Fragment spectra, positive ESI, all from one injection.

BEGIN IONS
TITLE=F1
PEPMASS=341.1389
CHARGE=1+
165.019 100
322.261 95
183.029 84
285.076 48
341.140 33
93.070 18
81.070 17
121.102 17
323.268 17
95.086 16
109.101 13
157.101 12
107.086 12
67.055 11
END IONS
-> Losses from the precursor: C4H8 to 285.076. Fragments: 285.076 C16H13O5+, 183.029 C8H7O5+, 165.019 C8H5O4+, 121.102 C9H13+, 93.070 C7H9+, 81.070 C6H9+. Likely 8-Prenylnaringenin, CC(C)=CCc1c(O)cc(O)c2c1OC(c1ccc(O)cc1)CC2=O or a close isomer (C20H20O5, [M+H]+). Likely class: Flavonoids. (p = 0.73). RT 5.3 min.
Ranked candidates: 8-Prenylnaringenin, CC(C)=CCc1c(O)cc(O)c2c1OC(c1ccc(O)cc1)CC2=O as [M+H]+ 0.36 | 6-Prenylnaringenin, CC(C)=CCc1c(O)cc2c(c1O)C(=O)CC(c1ccc(O)cc1)O2 as [M+H]+ 0.34 | Desmethylxanthohumol, CC(C)=CCc1c(O)cc(O)c(C(=O)C=Cc2ccc(O)cc2)c1O as [M+H]+ 0.12 | CC(C)(O)CCc1c(O)cc(O)c2c1OC(c1ccc(O)cc1)CC2=O as [M+H-H2O]+ 0.03 | CC(C)=CCc1c(O)cc2c(c1O)C(=O)CC(c1cccc(O)c1)O2 as [M+H]+ 0.03 | none of these 0.12

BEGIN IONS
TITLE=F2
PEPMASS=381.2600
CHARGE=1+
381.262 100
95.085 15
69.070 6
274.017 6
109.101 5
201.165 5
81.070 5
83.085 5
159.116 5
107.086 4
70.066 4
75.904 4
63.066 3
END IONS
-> Small ions: 109.101 C8H13+, 95.085 C7H11+, 83.085 C6H11+, 81.070 C6H9+, 69.070 C5H9+. Formula: undetermined. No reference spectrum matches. RT 5.9 min.

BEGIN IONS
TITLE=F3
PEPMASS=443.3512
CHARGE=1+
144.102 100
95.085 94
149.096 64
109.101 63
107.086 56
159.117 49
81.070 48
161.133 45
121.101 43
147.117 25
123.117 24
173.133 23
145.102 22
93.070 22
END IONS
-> Fragments: 149.096 C10H13O+, 109.101 C8H13+, 95.085 C7H11+. The ion is C29H47O3+. (p = 1.00). RT 5.3 min.

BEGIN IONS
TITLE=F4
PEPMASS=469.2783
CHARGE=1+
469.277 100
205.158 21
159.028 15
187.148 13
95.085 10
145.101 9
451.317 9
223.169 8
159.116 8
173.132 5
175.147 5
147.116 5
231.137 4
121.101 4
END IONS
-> Small ions: 173.132 C13H17+, 159.116 C12H15+, 147.116 C11H15+, 145.101 C11H13+, 95.085 C7H11+. Formula: undetermined. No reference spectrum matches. RT 5.9 min.

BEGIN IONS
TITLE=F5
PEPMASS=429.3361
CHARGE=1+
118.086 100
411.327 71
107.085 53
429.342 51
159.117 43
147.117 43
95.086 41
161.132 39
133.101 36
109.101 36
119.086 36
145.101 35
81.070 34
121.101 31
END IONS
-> Losses from the precursor: H2O to 411.327. Small ions: 159.117 C12H15+, 147.117 C11H15+, 118.086 C5H12NO2+, 107.085 C8H11+, 95.086 C7H11+. Formula: undetermined. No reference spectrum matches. RT 5.5 min.

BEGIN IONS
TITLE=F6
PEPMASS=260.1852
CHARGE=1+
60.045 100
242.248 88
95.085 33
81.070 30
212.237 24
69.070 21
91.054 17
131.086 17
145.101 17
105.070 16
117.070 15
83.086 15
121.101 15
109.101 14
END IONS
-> Tentative composition C13H26NO4+. Another ion of the same compound would help confirm this. (p = 0.82). RT 5.0 min.

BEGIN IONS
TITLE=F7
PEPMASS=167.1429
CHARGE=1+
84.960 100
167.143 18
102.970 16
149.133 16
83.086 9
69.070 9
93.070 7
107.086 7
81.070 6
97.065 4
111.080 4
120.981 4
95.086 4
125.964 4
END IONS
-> Losses from the precursor: H2O to 149.133. The ion is C11H19O+. Much of the strong signal is not assigned to this ion. RT 6.5 min.

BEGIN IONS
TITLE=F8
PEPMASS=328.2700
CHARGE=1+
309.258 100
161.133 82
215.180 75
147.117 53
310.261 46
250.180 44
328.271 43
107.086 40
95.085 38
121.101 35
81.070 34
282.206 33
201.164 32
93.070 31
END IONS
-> Small ions: 121.101 C9H13+, 107.086 C8H11+, 95.085 C7H11+, 93.070 C7H9+, 81.070 C6H9+. Formula: undetermined. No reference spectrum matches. RT 5.5 min.

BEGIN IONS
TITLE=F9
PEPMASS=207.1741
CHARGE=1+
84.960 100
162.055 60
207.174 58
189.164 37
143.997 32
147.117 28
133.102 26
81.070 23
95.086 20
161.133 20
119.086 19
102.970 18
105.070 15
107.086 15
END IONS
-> Losses from the precursor: H2O to 189.164, C2H6O to 161.133. Fragment formulas: 189.164 C14H21+, 147.117 C11H15+, 133.102 C10H13+, 81.070 C6H9+. The ion is C14H23O+. (p = 0.99). RT 5.2 min.

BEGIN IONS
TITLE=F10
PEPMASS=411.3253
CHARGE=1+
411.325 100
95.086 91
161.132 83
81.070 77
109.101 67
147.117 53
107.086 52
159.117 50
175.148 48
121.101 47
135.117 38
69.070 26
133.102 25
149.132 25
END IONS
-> Small ions: 161.132 C12H17+, 147.117 C11H15+, 109.101 C8H13+, 95.086 C7H11+, 81.070 C6H9+. Formula: undetermined. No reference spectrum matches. RT 5.4 min.

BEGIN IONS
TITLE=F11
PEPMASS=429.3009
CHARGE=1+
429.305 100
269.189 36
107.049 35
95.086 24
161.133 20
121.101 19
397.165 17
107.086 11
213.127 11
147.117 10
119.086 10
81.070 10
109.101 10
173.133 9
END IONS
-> Small ions: 161.133 C12H17+, 121.101 C9H13+, 107.086 C8H11+, 107.049 C7H7O+, 95.086 C7H11+. Tentative formulas, best first: C27H41O4+ (87% of fragment height). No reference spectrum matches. RT 5.7 min.

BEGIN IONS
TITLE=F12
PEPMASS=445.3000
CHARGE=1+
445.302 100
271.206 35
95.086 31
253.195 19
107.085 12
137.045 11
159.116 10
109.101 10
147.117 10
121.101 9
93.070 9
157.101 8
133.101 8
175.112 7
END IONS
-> Small ions: 159.116 C12H15+, 147.117 C11H15+, 109.101 C8H13+, 107.085 C8H11+, 95.086 C7H11+. Formula: undetermined. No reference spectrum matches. RT 5.7 min.

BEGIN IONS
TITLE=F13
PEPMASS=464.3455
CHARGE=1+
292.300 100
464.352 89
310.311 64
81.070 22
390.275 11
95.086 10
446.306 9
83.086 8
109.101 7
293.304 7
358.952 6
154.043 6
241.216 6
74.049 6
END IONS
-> Small ions: 109.101 C8H13+, 95.086 C7H11+, 83.086 C6H11+, 81.070 C6H9+. Formula: undetermined. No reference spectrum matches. RT 6.5 min.

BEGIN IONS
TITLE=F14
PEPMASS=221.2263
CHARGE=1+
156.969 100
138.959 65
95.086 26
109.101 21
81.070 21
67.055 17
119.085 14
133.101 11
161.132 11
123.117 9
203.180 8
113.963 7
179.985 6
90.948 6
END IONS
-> The ion is C16H29+. This scan alone may not settle the call. Much of the strong signal is not assigned to this ion. RT 6.7 min.

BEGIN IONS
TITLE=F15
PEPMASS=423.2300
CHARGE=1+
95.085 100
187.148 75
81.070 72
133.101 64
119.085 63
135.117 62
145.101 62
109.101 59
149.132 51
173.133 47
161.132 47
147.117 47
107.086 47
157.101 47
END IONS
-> Tentative formulas, best first: C23H36O5P+ (96% of fragment height); C30H31O2+ (96% of fragment height). Top candidate: [M+H]+ of C23H35O5P. Under C23H36O5P+: fragments: 187.148 C14H19+, 135.117 C10H15+, 133.101 C10H13+, 119.085 C9H11+, 95.085 C7H11+, 81.070 C6H9+. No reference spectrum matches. RT 5.3 min.

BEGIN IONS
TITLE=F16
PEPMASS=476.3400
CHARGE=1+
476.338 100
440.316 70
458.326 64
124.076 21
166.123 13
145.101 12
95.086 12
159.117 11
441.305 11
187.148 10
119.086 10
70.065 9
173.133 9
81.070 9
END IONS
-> Losses from the precursor: H2O + NH3 to 441.305. Fragments: 458.326 C28H44NO4+, 440.316 C28H42NO3+. Ion C28H46NO5+, likely [M+H]+ of C28H45NO5; structure open. (p = 0.76). RT 5.0 min.

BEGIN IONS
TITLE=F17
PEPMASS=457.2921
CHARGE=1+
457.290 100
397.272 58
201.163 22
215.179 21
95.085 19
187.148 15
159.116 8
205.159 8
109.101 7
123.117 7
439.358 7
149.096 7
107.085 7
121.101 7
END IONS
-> Losses from the precursor: C2H4O2 to 397.272. Assigned ions: 397.272 C24H38NaO3+, 215.179 C16H23+, 201.163 C15H21+, 187.148 C14H19+, 159.116 C12H15+, 95.085 C7H11+. Tentative composition C26H42NaO5+. (p = 0.70). RT 6.6 min.

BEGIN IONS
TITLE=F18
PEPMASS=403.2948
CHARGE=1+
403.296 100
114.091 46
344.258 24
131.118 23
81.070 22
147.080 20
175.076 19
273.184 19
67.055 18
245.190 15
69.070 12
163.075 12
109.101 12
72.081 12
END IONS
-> Tentative formulas, best first: C24H39N2O3+ (97% of fragment height). Top candidate: [M+H]+ of C24H38N2O3. Under C24H39N2O3+: assigned ions: 344.258 C22H34NO2+, 175.076 C11H11O2+, 147.080 C10H11O+, 131.118 C6H15N2O+, 114.091 C6H12NO+, 81.070 C6H9+. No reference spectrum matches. RT 5.3 min.

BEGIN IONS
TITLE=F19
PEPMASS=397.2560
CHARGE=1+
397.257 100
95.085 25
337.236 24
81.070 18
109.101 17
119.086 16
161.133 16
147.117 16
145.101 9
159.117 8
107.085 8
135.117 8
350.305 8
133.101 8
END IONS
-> Losses from the precursor: C2H4O2 to 337.236. Small ions: 161.133 C12H17+, 119.086 C9H11+, 109.101 C8H13+, 95.085 C7H11+, 81.070 C6H9+. Tentative formulas, best first: C20H38NaO6+ (96% of fragment height). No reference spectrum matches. RT 5.4 min.

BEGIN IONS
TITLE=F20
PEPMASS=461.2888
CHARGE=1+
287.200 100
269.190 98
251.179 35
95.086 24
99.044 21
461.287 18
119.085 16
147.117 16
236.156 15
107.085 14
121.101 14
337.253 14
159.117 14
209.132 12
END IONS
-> Fragment formulas: 287.200 C19H27O2+, 269.190 C19H25O+. Ion C27H41O6+, likely [M+H]+ of C27H40O6; structure open. (p = 0.88). RT 5.3 min.

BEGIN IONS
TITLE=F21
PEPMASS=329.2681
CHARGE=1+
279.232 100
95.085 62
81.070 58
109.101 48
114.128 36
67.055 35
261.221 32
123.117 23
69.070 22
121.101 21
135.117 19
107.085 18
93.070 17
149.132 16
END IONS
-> Peaks explained: 279.232 C18H31O2+, 261.221 C18H29O+, 109.101 C8H13+, 95.085 C7H11+, 81.070 C6H9+, 67.055 C5H7+. Ion C19H37O4+, likely [M+H]+ of C19H36O4; structure open. (p = 0.86). RT 5.1 min.

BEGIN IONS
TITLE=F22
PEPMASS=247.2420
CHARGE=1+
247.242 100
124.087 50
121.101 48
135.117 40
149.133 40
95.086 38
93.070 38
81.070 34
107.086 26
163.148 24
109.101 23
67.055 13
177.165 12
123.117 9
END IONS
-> Fragment formulas: 149.133 C11H17+, 135.117 C10H15+, 121.101 C9H13+, 95.086 C7H11+, 93.070 C7H9+, 81.070 C6H9+. The ion is C18H31+. (p = 1.00). RT 6.9 min.

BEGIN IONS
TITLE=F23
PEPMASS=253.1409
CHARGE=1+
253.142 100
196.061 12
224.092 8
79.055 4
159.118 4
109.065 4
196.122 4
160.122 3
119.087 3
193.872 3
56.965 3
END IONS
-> Tentative composition C12H22NaO4+. This scan alone may not settle the call. RT 5.0 min.

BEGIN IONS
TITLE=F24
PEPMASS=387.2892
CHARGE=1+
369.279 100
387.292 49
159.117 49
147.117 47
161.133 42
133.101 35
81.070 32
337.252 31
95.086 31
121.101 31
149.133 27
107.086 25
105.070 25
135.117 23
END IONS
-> Losses from the precursor: H2O to 369.279. Peaks explained: 369.279 C25H37O2+, 159.117 C12H15+. Likely COC(=O)CCC(C)C1CCC2C3C(O)C(O)C4CC(O)CCC4(C)C3CCC12C or a close isomer (C25H42O5, [M+H-2H2O]+). Likely class: Steroids and steroid derivatives. (p = 0.83). RT 5.3 min.
Ranked candidates: COC(=O)CCC(C)C1CCC2C3C(O)C(O)C4CC(O)CCC4(C)C3CCC12C as [M+H-2H2O]+ 0.23 | COC(=O)CCC(C)C1CCC2C3C(O)CC4(O)CC(O)CCC4(C)C3CCC12C as [M+H-2H2O]+ 0.08 | COC(=O)CCC(C)C1CCC2C3CC(=O)C4CC(O)CCC4(C)C3CCC12C as [M+H-H2O]+ 0.04 | none of these 0.65

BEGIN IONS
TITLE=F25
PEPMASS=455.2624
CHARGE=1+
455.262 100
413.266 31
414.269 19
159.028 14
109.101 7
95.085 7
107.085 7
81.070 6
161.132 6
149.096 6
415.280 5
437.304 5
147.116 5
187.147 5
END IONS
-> Small ions: 161.132 C12H17+, 109.101 C8H13+, 107.085 C8H11+, 95.085 C7H11+, 81.070 C6H9+. Formula: undetermined. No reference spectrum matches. RT 5.2 min.

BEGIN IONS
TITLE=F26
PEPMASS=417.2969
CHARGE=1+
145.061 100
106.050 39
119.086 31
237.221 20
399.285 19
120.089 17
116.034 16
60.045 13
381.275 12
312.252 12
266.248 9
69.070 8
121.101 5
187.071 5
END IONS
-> Losses from the precursor: 2 H2O to 381.275. Ion C21H41N2O6+, likely [M+H]+ of C21H40N2O6; structure open. This scan alone may not settle the call. (p = 0.72). RT 6.0 min.
Ranked candidates for C21H40N2O6 [M+H]+: CCCCCCCCCCCCCC(O)CC(=O)NCC(=O)NC(CO)C(=O)O (in silico) 0.11 | CC(C)CCCCCCCCCCC(O)CC(=O)NCC(=O)NC(CO)C(=O)O (in silico) 0.04 | none of these 0.85

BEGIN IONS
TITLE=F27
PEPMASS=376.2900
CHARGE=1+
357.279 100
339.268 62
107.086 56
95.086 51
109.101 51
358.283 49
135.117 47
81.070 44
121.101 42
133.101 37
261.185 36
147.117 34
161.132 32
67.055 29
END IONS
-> Small ions: 135.117 C10H15+, 109.101 C8H13+, 107.086 C8H11+, 95.086 C7H11+, 81.070 C6H9+. Formula: undetermined. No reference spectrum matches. RT 5.2 min.

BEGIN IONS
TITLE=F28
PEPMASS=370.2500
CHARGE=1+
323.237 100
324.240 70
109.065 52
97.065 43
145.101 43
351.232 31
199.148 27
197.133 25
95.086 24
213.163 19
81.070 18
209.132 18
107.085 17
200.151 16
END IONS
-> Small ions: 145.101 C11H13+, 109.065 C7H9O+, 97.065 C6H9O+, 95.086 C7H11+, 81.070 C6H9+. Formula: undetermined. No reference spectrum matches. RT 5.1 min.

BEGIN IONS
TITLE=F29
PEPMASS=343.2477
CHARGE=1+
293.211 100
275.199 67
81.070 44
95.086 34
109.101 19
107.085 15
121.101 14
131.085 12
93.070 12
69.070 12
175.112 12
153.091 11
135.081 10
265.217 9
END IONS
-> Ion C19H35O5+, likely [M+H]+ of C19H34O5; structure open. (p = 0.87). RT 6.0 min.

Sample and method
Sample origin: Mus musculus
MS platform: Q Exactive
Preparation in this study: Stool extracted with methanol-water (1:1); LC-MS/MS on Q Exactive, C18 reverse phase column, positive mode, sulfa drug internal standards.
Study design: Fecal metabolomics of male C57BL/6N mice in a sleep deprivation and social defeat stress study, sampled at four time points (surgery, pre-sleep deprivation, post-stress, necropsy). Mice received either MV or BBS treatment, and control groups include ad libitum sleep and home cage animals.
Latitude and longitude as deposited: 42.06 N, 87.67 W
Sleep: sleep deprivation
Time: necropsy
Treatment: MV
Method: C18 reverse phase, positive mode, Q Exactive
Extract: methanol-water (1:1)
Strain: C57BL/6N
Material: stool
Study: ONR Primary - Stool
Repository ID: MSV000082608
